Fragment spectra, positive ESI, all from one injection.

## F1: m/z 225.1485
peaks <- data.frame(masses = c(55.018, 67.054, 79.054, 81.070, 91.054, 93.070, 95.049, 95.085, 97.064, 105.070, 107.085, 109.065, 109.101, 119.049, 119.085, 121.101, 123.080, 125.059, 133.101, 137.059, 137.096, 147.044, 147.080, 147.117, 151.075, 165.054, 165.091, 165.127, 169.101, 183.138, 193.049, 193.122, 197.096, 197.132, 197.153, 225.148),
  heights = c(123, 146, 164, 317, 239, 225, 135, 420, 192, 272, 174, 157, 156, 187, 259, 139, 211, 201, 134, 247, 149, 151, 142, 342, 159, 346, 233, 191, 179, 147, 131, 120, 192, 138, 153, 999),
  assignment = c("C3H3O+", "C5H7+", "C6H7+", "C6H9+", "C7H7+", "C7H9+", "C6H7O+", "C7H11+", "C6H9O+", "C8H9+", "C8H11+", "C7H9O+", "C8H13+", "C8H7O+", "C9H11+", "C9H13+", "C8H11O+", "C7H9O2+", "C10H13+", "C8H9O2+", "C9H13O+", NA, "C10H11O+", "C11H15+", "C9H11O2+", NA, "C10H13O2+", "C11H17O+", NA, "C11H19O2+", NA, "C12H17O2+", NA, NA, "C12H21O2+", "precursor"))
ID: C13H21O3+; most likely C13H20O3 as [M+H]+. No structure assigned. RT 6.1 min.
Chance of each structure for C13H20O3 [M+H]+: 0.29 Methyl jasmonate, CCC=CCC1C(=O)CCC1CC(=O)OC; 0.71 none of these

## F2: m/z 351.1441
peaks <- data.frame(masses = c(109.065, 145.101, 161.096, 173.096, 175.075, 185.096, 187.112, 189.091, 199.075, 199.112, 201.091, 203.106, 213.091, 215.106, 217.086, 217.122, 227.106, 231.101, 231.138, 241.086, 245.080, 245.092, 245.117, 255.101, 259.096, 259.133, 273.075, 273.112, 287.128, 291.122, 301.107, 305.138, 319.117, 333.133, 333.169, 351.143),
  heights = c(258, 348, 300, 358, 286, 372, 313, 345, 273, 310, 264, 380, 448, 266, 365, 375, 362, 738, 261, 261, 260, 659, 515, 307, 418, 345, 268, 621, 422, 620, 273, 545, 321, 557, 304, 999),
  assignment = c("C7H9O+", "C11H13+", "C11H13O+", "C12H13O+", "C11H11O2+", "C13H13O+", "C13H15O+", "C12H13O2+", "C13H11O2+", "C14H15O+", "C13H13O2+", "C13H15O2+", "C14H13O2+", "C14H15O2+", "C13H13O3+", "C14H17O2+", "C15H15O2+", "C14H15O3+", "C15H19O2+", "C15H13O3+", "C14H13O4+", NA, "C15H17O3+", "C16H15O3+", "C15H15O4+", "C16H19O3+", "C15H13O5+", "C16H17O4+", "C17H19O4+", "C16H19O5+", "C17H17O5+", "C17H21O5+", "C17H19O6+", "C18H21O6+", NA, "precursor"))
ID: C18H23O7+; most likely C18H22O7 as [M+H]+. No structure assigned. RT 5.8 min.

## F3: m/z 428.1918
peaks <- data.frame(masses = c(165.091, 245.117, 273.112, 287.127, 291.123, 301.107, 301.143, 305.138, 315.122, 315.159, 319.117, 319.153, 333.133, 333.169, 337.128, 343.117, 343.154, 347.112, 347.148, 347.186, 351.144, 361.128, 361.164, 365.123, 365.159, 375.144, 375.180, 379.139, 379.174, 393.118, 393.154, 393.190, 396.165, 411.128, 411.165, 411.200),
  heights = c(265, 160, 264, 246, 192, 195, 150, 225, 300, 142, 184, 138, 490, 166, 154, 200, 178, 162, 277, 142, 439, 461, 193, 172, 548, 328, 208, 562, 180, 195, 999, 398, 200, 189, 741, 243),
  assignment = c("C10H13O2+", "C15H17O3+", NA, "C17H19O4+", "C16H19O5+", "C17H17O5+", "C18H21O4+", "C17H21O5+", "C18H19O5+", "C19H23O4+", "C17H19O6+", "C18H23O5+", "C18H21O6+", "C19H25O5+", "C17H21O7+", "C19H19O6+", NA, "C18H19O7+", "C19H23O6+", NA, "C18H23O7+", "C19H21O7+", NA, "C18H21O8+", "C19H25O7+", "C20H23O7+", NA, "C19H23O8+", NA, NA, "C20H25O8+", NA, "C19H26NO8+", NA, "C20H27O9+", NA))
ID: C20H30NO9+; most likely C20H26O9 as [M+NH4]+. No structure assigned. This scan alone may not settle the call. RT 6.3 min.

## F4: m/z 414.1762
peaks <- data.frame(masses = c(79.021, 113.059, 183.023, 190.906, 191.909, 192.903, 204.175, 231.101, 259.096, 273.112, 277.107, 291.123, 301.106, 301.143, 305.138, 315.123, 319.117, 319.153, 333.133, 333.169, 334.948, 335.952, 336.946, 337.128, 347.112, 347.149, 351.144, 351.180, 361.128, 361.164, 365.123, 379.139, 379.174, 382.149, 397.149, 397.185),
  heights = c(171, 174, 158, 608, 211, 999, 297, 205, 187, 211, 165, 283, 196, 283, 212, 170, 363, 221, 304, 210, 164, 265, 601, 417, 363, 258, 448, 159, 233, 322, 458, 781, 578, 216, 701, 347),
  assignment = c(NA, "C6H9O2+", NA, NA, NA, NA, "C14H22N+", "C14H15O3+", NA, "C16H17O4+", "C15H17O5+", "C16H19O5+", "C17H17O5+", "C18H21O4+", "C17H21O5+", "C18H19O5+", "C17H19O6+", "C18H23O5+", "C18H21O6+", NA, NA, NA, NA, "C17H21O7+", "C18H19O7+", NA, "C18H23O7+", NA, "C19H21O7+", NA, "C18H21O8+", "C19H23O8+", NA, "C18H24NO8+", "C19H25O9+", NA))
ID: Ion formula C19H28NO9+; adduct and structure open. RT 5.9 min.

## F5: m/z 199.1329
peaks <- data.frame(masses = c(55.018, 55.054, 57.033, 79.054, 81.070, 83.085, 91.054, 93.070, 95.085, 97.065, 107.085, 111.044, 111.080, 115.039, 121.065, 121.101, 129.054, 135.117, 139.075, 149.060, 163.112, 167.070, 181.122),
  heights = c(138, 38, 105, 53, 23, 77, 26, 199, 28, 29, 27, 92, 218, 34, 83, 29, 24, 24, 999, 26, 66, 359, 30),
  assignment = c("C3H3O+", NA, "C3H5O+", "C6H7+", NA, "C6H11+", NA, "C7H9+", NA, NA, NA, "C6H7O2+", "C7H11O+", NA, "C8H9O+", NA, NA, NA, "C8H11O2+", NA, "C11H15O+", NA, NA))
ID: C11H19O3+; most likely C11H18O3 as [M+H]+. No structure assigned. RT 6.2 min.

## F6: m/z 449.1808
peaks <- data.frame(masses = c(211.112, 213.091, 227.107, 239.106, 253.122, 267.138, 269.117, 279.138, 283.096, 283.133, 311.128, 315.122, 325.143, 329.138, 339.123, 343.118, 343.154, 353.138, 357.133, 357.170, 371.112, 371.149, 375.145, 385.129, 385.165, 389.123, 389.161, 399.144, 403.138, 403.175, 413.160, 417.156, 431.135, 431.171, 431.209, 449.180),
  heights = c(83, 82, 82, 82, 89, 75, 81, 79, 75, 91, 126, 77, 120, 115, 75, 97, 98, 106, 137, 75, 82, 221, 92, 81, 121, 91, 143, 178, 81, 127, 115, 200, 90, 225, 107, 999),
  assignment = c("C15H15O+", "C14H13O2+", "C15H15O2+", "C16H15O2+", "C17H17O2+", "C18H19O2+", "C17H17O3+", "C19H19O2+", "C17H15O4+", "C18H19O3+", "C19H19O4+", "C18H19O5+", "C20H21O4+", "C19H21O5+", NA, "C19H19O6+", "C20H23O5+", "C21H21O5+", "C20H21O6+", "C21H25O5+", "C20H19O7+", "C21H23O6+", NA, "C21H21O7+", "C22H25O6+", "C20H21O8+", NA, "C22H23O7+", "C21H23O8+", "C22H27O7+", "C23H25O7+", NA, NA, NA, NA, "precursor"))
ID: Ion formula C23H29O9+; adduct and structure open. RT 6.0 min.

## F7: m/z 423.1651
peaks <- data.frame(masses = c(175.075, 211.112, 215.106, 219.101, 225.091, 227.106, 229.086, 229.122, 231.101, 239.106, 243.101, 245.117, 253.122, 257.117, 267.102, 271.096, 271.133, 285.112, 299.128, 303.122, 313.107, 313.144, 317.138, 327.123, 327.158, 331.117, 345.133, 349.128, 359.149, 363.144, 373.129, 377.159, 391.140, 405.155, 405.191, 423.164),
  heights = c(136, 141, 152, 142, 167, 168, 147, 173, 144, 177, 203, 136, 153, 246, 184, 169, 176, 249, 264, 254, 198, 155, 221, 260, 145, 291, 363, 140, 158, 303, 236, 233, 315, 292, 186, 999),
  assignment = c("C11H11O2+", "C15H15O+", "C14H15O2+", "C13H15O3+", "C15H13O2+", "C15H15O2+", "C14H13O3+", "C15H17O2+", "C14H15O3+", "C16H15O2+", "C15H15O3+", "C15H17O3+", "C17H17O2+", "C16H17O3+", NA, "C16H15O4+", "C17H19O3+", "C17H17O4+", "C18H19O4+", "C17H19O5+", "C18H17O5+", "C19H21O4+", "C18H21O5+", "C19H19O5+", "C20H23O4+", "C18H19O6+", "C19H21O6+", "C18H21O7+", "C20H23O6+", "C19H23O7+", "C20H21O7+", "C20H25O7+", NA, "C21H25O8+", NA, "precursor"))
ID: C21H27O9+; most likely C21H26O9 as [M+H]+. No structure assigned. RT 6.0 min.

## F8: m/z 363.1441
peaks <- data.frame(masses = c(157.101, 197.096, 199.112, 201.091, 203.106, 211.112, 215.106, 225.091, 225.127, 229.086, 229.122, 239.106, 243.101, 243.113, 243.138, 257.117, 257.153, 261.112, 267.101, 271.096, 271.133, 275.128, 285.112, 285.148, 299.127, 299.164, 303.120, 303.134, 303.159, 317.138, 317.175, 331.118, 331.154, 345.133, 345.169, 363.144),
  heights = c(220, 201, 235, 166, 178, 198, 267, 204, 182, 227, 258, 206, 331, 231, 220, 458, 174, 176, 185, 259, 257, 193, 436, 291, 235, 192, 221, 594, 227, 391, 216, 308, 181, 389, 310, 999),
  assignment = c("C12H13+", "C14H13O+", "C14H15O+", "C13H13O2+", "C13H15O2+", "C15H15O+", "C14H15O2+", "C15H13O2+", "C16H17O+", "C14H13O3+", "C15H17O2+", "C16H15O2+", "C15H15O3+", NA, "C16H19O2+", "C16H17O3+", "C17H21O2+", "C15H17O4+", "C17H15O3+", "C16H15O4+", "C17H19O3+", "C16H19O4+", "C17H17O4+", "C18H21O3+", "C18H19O4+", NA, NA, NA, NA, "C18H21O5+", NA, "C18H19O6+", NA, "C19H21O6+", NA, "precursor"))
ID: C19H23O7+; most likely C19H22O7 as [M+H]+. No structure assigned. RT 6.0 min.

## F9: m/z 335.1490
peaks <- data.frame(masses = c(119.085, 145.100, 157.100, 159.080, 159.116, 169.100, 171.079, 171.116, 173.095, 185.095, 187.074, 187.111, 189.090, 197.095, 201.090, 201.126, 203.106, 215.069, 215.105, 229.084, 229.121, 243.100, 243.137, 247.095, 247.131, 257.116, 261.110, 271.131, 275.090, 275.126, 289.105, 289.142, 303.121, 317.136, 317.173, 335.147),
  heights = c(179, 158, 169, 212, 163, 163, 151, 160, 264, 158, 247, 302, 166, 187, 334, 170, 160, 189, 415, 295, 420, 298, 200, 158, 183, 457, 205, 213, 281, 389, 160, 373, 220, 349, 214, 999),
  assignment = c("C9H11+", "C11H13+", "C12H13+", "C11H11O+", "C12H15+", "C13H13+", "C12H11O+", "C13H15+", "C12H13O+", "C13H13O+", "C12H11O2+", "C13H15O+", "C12H13O2+", "C14H13O+", "C13H13O2+", "C14H17O+", "C13H15O2+", "C13H11O3+", "C14H15O2+", NA, "C15H17O2+", NA, "C16H19O2+", NA, NA, NA, NA, NA, NA, NA, NA, NA, NA, NA, NA, "precursor"))
ID: Ion formula C18H23O6+; adduct and structure open. RT 6.2 min.

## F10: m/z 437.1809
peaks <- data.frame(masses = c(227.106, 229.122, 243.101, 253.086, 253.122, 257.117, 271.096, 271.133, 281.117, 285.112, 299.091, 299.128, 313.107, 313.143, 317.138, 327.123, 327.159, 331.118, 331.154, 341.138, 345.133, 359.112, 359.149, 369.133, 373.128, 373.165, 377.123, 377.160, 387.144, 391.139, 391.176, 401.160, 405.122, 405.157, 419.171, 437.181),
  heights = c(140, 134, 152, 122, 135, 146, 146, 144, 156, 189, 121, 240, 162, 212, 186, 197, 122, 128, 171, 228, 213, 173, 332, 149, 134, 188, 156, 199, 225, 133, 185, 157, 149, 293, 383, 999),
  assignment = c("C15H15O2+", "C15H17O2+", "C15H15O3+", NA, "C17H17O2+", "C16H17O3+", "C16H15O4+", "C17H19O3+", NA, "C17H17O4+", NA, "C18H19O4+", NA, "C19H21O4+", "C18H21O5+", "C19H19O5+", "C20H23O4+", "C18H19O6+", "C19H23O5+", "C20H21O5+", "C19H21O6+", "C19H19O7+", "C20H23O6+", "C21H21O6+", "C20H21O7+", "C21H25O6+", "C19H21O8+", NA, "C21H23O7+", "C20H23O8+", "C21H27O7+", "C22H25O7+", NA, NA, NA, "precursor"))
ID: C22H29O9+; most likely C22H28O9 as [M+H]+. No structure assigned. RT 6.1 min.

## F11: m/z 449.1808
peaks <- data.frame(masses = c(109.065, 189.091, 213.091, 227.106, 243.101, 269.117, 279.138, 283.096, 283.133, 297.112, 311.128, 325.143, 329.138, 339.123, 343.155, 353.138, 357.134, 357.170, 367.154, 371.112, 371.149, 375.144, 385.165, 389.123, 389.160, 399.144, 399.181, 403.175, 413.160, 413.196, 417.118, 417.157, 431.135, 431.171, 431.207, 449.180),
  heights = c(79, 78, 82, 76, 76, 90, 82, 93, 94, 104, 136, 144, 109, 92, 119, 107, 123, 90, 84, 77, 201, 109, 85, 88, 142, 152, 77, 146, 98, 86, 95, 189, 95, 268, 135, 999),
  assignment = c("C7H9O+", "C12H13O2+", "C14H13O2+", "C15H15O2+", "C15H15O3+", "C17H17O3+", "C19H19O2+", "C17H15O4+", "C18H19O3+", "C18H17O4+", "C19H19O4+", "C20H21O4+", "C19H21O5+", NA, NA, "C21H21O5+", "C20H21O6+", "C21H25O5+", "C22H23O5+", "C20H19O7+", "C21H23O6+", "C20H23O7+", "C22H25O6+", "C20H21O8+", NA, "C22H23O7+", NA, "C22H27O7+", NA, NA, NA, NA, NA, NA, NA, "precursor"))
ID: Ion formula C23H29O9+; adduct and structure open. RT 6.3 min.

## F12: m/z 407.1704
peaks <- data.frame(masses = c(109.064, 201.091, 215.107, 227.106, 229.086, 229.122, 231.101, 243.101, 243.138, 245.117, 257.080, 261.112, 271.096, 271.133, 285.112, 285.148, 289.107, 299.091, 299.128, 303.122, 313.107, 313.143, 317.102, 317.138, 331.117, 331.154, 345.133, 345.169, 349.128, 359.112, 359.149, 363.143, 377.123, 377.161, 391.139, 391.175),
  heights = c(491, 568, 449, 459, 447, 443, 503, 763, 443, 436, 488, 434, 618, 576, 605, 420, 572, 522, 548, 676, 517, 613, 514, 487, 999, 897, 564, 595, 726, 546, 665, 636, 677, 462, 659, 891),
  assignment = c("C7H9O+", "C13H13O2+", "C14H15O2+", "C15H15O2+", "C14H13O3+", "C15H17O2+", "C14H15O3+", "C15H15O3+", "C16H19O2+", "C15H17O3+", "C15H13O4+", "C15H17O4+", "C16H15O4+", "C17H19O3+", "C17H17O4+", "C18H21O3+", "C16H17O5+", NA, "C18H19O4+", "C17H19O5+", "C18H17O5+", "C19H21O4+", "C17H17O6+", "C18H21O5+", "C18H19O6+", "C19H23O5+", "C19H21O6+", "C20H25O5+", "C18H21O7+", "C19H19O7+", "C20H23O6+", "C19H23O7+", "C19H21O8+", NA, "C20H23O8+", NA))
ID: Best ion formula, uncertain: C21H27O8+. RT 6.1 min.

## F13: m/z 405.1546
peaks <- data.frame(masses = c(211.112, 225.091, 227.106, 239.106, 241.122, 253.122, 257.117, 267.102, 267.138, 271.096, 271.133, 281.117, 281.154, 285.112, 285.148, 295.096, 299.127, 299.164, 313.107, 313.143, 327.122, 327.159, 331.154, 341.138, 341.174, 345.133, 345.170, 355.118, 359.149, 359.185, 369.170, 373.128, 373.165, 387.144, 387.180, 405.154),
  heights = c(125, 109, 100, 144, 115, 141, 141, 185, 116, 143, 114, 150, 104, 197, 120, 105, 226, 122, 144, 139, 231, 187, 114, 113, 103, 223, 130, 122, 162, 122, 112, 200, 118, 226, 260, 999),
  assignment = c("C15H15O+", "C15H13O2+", "C15H15O2+", "C16H15O2+", "C16H17O2+", "C17H17O2+", "C16H17O3+", "C17H15O3+", "C18H19O2+", "C16H15O4+", "C17H19O3+", "C18H17O3+", "C19H21O2+", "C17H17O4+", "C18H21O3+", "C18H15O4+", "C18H19O4+", "C19H23O3+", "C18H17O5+", "C19H21O4+", "C19H19O5+", "C20H23O4+", "C19H23O5+", "C20H21O5+", NA, "C19H21O6+", NA, "C20H19O6+", "C20H23O6+", NA, NA, "C20H21O7+", NA, NA, NA, "precursor"))
ID: Ion formula C21H25O8+; adduct and structure open. RT 6.3 min.

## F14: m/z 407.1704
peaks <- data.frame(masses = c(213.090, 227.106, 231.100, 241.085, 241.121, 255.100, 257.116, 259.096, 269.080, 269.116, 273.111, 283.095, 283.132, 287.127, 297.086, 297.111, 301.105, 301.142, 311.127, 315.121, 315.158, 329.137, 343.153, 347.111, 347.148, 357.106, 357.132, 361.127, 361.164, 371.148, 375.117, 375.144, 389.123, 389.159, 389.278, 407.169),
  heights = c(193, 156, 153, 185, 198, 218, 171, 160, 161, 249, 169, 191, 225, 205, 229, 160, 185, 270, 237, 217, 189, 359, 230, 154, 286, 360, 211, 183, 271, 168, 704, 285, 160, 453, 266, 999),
  assignment = c("C14H13O2+", "C15H15O2+", "C14H15O3+", "C15H13O3+", "C16H17O2+", "C16H15O3+", "C16H17O3+", "C15H15O4+", NA, "C17H17O3+", "C16H17O4+", NA, "C18H19O3+", "C17H19O4+", NA, "C18H17O4+", NA, "C18H21O4+", "C19H19O4+", "C18H19O5+", "C19H23O4+", "C19H21O5+", "C20H23O5+", NA, "C19H23O6+", NA, "C20H21O6+", "C19H21O7+", "C20H25O6+", "C21H23O6+", NA, "C20H23O7+", NA, "C21H25O7+", NA, "precursor"))
ID: C21H27O8+; most likely C21H26O8 as [M+H]+. No structure assigned. RT 5.7 min.

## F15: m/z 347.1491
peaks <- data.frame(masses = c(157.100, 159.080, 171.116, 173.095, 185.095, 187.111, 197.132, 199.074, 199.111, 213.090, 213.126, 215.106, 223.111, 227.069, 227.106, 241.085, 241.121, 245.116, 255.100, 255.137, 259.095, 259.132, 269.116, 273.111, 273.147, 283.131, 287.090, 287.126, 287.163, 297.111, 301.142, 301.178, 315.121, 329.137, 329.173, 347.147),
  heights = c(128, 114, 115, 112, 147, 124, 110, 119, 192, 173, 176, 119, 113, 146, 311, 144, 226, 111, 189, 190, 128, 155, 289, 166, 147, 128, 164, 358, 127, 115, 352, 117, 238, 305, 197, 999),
  assignment = c("C12H13+", "C11H11O+", "C13H15+", "C12H13O+", "C13H13O+", "C13H15O+", "C15H17+", "C13H11O2+", "C14H15O+", "C14H13O2+", "C15H17O+", "C14H15O2+", "C16H15O+", "C14H11O3+", "C15H15O2+", "C15H13O3+", NA, NA, "C16H15O3+", "C17H19O2+", NA, "C16H19O3+", "C17H17O3+", NA, "C17H21O3+", NA, NA, NA, NA, "C18H17O4+", NA, NA, "C18H19O5+", NA, NA, "precursor"))
ID: C19H23O6+; most likely C19H22O6 as [M+H]+. No structure assigned. RT 6.3 min.

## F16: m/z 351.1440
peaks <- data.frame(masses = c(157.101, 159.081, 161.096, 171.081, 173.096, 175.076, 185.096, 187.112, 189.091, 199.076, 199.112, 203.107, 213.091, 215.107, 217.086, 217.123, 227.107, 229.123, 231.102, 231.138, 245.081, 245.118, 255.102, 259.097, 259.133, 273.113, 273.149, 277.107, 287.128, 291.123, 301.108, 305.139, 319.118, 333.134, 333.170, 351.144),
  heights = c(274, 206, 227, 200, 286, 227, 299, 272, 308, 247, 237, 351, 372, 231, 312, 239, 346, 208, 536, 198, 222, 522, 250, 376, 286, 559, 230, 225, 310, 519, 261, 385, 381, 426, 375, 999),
  assignment = c("C12H13+", "C11H11O+", "C11H13O+", "C12H11O+", "C12H13O+", "C11H11O2+", "C13H13O+", "C13H15O+", "C12H13O2+", "C13H11O2+", "C14H15O+", "C13H15O2+", "C14H13O2+", "C14H15O2+", "C13H13O3+", "C14H17O2+", "C15H15O2+", "C15H17O2+", "C14H15O3+", "C15H19O2+", "C14H13O4+", "C15H17O3+", "C16H15O3+", "C15H15O4+", "C16H19O3+", "C16H17O4+", "C17H21O3+", "C15H17O5+", NA, "C16H19O5+", NA, "C17H21O5+", "C17H19O6+", NA, NA, "precursor"))
ID: C18H23O7+; most likely C18H22O7 as [M+H]+. No structure assigned. RT 6.2 min.

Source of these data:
Acquired on: Orbitrap Fusion Lumos
Study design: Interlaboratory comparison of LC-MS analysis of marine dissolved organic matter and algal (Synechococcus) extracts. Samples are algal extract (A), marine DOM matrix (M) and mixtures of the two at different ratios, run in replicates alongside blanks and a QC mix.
Run details: material: marine dissolved organic matter; method: positive mode, MS2, Orbitrap Fusion Lumos
Data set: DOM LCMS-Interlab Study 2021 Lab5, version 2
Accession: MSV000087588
